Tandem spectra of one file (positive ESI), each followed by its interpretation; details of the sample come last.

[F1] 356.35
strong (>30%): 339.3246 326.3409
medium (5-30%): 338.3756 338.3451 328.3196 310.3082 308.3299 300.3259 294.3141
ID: No confident formula. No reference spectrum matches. Retention 2575 s.

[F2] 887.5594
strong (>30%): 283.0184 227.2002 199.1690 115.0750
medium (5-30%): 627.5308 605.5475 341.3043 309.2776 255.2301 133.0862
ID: Small ions: 133.0862 C6H13O3+, 115.0750 C6H11O2+. No confident formula. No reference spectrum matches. Retention 2435 s.

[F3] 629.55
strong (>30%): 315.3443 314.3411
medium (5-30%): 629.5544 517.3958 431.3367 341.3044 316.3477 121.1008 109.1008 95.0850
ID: Small ions: 121.1008 C9H13+, 109.1008 C8H13+, 95.0850 C7H11+. No confident formula. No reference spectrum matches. Retention 2498 s.

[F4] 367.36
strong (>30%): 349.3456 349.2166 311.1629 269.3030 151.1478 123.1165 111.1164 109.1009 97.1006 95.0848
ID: Small ions: 151.1478 C11H19+, 123.1165 C9H15+, 111.1164 C8H15+, 109.1009 C8H13+, 97.1006 C7H13+, 95.0848 C7H11+. No confident formula. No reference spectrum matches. Retention 2382 s.

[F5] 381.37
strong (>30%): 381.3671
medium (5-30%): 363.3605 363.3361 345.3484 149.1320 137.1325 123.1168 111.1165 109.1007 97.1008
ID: Small ions: 149.1320 C11H17+, 137.1325 C10H17+, 123.1168 C9H15+, 111.1165 C8H15+, 109.1007 C8H13+, 97.1008 C7H13+. No confident formula. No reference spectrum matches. Retention 2470 s.

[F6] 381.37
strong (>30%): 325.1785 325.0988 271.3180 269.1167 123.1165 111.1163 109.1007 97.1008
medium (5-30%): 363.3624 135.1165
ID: Small ions: 135.1165 C10H15+, 123.1165 C9H15+, 111.1163 C8H15+, 109.1007 C8H13+, 97.1008 C7H13+. No confident formula. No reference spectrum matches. Retention 2576 s.

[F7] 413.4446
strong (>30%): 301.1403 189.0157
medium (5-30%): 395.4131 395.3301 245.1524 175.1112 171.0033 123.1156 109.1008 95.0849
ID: Small ions: 109.1008 C8H13+, 95.0849 C7H11+. No confident formula. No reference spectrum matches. Retention 2399 s.

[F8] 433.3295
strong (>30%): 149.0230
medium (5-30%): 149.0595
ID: No confident formula. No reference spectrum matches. Retention 2700 s.

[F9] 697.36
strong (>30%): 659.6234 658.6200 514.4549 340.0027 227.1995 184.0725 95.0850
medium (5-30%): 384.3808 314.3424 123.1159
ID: Small ions: 123.1159 C9H15+, 95.0850 C7H11+. No confident formula. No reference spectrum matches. Retention 2466 s.

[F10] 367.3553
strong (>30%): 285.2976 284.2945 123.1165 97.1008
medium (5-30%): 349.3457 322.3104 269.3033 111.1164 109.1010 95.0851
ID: Small ions: 123.1165 C9H15+, 111.1164 C8H15+, 109.1010 C8H13+, 97.1008 C7H13+, 95.0851 C7H11+. No confident formula. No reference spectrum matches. Retention 2447 s.

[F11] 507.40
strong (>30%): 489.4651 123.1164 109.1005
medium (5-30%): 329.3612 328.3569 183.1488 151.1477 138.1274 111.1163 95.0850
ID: Small ions: 151.1477 C11H19+, 138.1274 C9H16N+, 123.1164 C9H15+, 111.1163 C8H15+, 109.1005 C8H13+, 95.0850 C7H11+. No confident formula. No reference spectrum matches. Retention 2668 s.

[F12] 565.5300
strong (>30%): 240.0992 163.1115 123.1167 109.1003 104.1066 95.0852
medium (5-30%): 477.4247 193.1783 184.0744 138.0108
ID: Small ions: 163.1115 C11H15O+, 123.1167 C9H15+, 109.1003 C8H13+, 104.1066 C5H14NO+, 95.0852 C7H11+. No confident formula. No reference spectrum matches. Retention 2419 s.

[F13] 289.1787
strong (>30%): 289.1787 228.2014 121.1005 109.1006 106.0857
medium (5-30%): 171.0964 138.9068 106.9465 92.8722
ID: Small ions: 121.1005 C9H13+, 109.1006 C8H13+. No confident formula. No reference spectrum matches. Retention 2744 s.

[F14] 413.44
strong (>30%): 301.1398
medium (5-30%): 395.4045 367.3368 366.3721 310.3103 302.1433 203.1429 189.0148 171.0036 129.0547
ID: Small ions: 129.0547 C6H9O3+. No confident formula. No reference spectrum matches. Retention 2468 s.

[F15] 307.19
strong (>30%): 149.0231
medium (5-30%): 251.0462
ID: No confident formula. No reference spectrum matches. Retention 2669 s.

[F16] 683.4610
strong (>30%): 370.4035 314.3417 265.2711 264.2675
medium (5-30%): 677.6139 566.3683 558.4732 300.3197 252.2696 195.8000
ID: No confident formula. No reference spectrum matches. Retention 2510 s.

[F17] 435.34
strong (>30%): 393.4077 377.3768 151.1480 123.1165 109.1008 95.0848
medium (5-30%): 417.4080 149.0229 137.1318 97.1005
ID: Small ions: 151.1480 C11H19+, 137.1318 C10H17+, 123.1165 C9H15+, 109.1008 C8H13+, 97.1005 C7H13+, 95.0848 C7H11+. No confident formula. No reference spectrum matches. Retention 2445 s.

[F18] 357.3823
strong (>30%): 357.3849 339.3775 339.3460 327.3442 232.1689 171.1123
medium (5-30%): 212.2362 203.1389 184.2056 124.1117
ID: Small ions: 124.1117 C8H14N+. No confident formula. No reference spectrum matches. Retention 2388 s.

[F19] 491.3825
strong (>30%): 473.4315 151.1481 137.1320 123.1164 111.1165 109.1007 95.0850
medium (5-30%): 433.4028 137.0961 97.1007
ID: Small ions: 151.1481 C11H19+, 137.1320 C10H17+, 137.0961 C9H13O+, 123.1164 C9H15+, 111.1165 C8H15+, 109.1007 C8H13+, 97.1007 C7H13+, 95.0850 C7H11+. No confident formula. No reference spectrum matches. Retention 2482 s.

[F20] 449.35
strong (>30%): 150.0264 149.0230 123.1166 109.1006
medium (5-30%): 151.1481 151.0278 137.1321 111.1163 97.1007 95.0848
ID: Small ions: 151.1481 C11H19+, 137.1321 C10H17+, 123.1166 C9H15+, 111.1163 C8H15+, 109.1006 C8H13+, 97.1007 C7H13+, 95.0848 C7H11+. No confident formula. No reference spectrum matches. Retention 2638 s.

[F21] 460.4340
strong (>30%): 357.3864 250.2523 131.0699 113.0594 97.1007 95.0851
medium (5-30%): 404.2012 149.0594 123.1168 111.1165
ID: Small ions: 131.0699 C6H11O3+, 123.1168 C9H15+, 113.0594 C6H9O2+, 111.1165 C8H15+, 97.1007 C7H13+, 95.0851 C7H11+. No confident formula. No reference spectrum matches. Retention 2417 s.

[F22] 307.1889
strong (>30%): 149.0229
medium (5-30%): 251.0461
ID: No confident formula. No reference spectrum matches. Retention 2606 s.

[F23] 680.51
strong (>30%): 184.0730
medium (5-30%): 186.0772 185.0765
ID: Tentative composition C36H73NO8P+. What was isolated is the M+2 isotope of that ion. Retention 2745 s.

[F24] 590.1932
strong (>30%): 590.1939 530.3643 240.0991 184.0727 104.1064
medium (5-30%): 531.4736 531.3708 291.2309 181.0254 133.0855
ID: Small ions: 133.0855 C6H13O3+, 104.1064 C5H14NO+. No confident formula. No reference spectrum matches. Retention 2426 s.

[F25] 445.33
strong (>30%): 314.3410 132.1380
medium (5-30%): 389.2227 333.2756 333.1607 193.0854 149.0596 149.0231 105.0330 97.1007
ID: Small ions: 132.1380 C7H18NO+, 97.1007 C7H13+. No confident formula. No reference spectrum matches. Retention 2537 s.

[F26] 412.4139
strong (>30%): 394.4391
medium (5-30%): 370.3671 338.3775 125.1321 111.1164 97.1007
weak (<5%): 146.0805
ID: Small ions: 125.1321 C9H17+, 111.1164 C8H15+, 97.1007 C7H13+. No confident formula. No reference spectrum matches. Retention 2733 s.

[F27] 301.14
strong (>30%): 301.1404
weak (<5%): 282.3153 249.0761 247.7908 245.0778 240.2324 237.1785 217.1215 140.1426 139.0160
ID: Small ions: 140.1426 C9H18N+. No confident formula. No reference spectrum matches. Retention 2503 s.

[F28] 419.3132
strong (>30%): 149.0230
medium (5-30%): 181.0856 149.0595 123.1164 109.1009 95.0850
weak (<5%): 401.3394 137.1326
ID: Small ions: 123.1164 C9H15+, 109.1009 C8H13+, 95.0850 C7H11+. No confident formula. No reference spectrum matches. Retention 2427 s.

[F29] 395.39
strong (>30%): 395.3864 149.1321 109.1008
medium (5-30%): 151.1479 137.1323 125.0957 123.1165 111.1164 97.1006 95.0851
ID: Small ions: 151.1479 C11H19+, 149.1321 C11H17+, 125.0957 C8H13O+, 123.1165 C9H15+, 111.1164 C8H15+, 109.1008 C8H13+, 97.1006 C7H13+, 95.0851 C7H11+. No confident formula. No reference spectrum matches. Retention 2675 s.

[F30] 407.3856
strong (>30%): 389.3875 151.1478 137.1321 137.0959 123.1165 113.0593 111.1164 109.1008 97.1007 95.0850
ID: Small ions: 151.1478 C11H19+, 137.1321 C10H17+, 137.0959 C9H13O+, 123.1165 C9H15+, 113.0593 C6H9O2+, 109.1008 C8H13+, 97.1007 C7H13+, 95.0850 C7H11+. No confident formula. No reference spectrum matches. Retention 2710 s.

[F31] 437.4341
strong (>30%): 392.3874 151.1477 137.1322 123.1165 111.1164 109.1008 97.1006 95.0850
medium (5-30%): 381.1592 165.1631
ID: Small ions: 165.1631 C12H21+, 151.1477 C11H19+, 137.1322 C10H17+, 123.1165 C9H15+, 111.1164 C8H15+, 109.1008 C8H13+, 97.1006 C7H13+, 95.0850 C7H11+. No confident formula. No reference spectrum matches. Retention 2627 s.

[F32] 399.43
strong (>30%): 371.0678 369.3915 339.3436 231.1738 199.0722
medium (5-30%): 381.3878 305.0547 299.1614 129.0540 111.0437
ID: Small ions: 111.0437 C6H7O2+. No confident formula. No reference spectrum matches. Retention 2401 s.

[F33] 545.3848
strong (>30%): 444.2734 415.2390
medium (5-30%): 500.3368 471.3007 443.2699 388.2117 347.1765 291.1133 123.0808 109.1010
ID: Small ions: 123.0808 C8H11O+, 109.1010 C8H13+. No confident formula. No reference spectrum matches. Retention 2429 s.

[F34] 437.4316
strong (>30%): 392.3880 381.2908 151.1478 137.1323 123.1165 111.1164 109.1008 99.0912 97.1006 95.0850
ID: Small ions: 151.1478 C11H19+, 137.1323 C10H17+, 123.1165 C9H15+, 111.1164 C8H15+, 109.1008 C8H13+, 99.0912 C5H11N2+, 97.1006 C7H13+, 95.0850 C7H11+. No confident formula. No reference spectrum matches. Retention 2496 s.

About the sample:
Organism: Homo sapiens
MS platform: LTQ Orbitrap Velos
Study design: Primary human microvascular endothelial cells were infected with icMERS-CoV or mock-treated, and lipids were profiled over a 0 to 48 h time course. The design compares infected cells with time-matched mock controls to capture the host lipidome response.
Run details: extract: MPLEx chloroform phase (lipids); treatment: mock infection; material: primary human microvascular endothelial cells; method: lipidomics, positive mode, HSS T3 column, LTQ Orbitrap Velos; time: 24 h
Data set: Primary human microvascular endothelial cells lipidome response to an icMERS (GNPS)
Keywords: omics, lipidomics, MERS-CoV
MassIVE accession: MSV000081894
